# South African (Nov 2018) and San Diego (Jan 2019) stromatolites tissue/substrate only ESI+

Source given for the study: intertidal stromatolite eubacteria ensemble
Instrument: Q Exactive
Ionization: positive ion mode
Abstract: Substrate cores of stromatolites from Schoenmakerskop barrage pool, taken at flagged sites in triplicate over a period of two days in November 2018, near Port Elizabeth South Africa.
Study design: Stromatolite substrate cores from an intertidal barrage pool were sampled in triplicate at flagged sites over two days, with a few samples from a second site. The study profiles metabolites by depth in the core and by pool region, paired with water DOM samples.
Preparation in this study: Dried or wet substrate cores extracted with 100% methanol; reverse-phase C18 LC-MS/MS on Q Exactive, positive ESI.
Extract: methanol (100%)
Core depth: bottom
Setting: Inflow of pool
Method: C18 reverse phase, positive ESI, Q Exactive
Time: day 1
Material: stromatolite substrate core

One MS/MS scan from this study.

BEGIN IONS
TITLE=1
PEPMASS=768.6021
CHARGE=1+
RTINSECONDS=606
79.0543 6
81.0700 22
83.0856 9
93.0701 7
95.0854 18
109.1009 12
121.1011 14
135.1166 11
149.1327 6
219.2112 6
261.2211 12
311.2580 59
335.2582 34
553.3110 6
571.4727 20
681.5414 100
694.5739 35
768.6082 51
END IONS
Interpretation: Small ions: 135.1166 C10H15+, 121.1011 C9H13+, 109.1009 C8H13+, 95.0854 C7H11+, 81.0700 C6H9+.
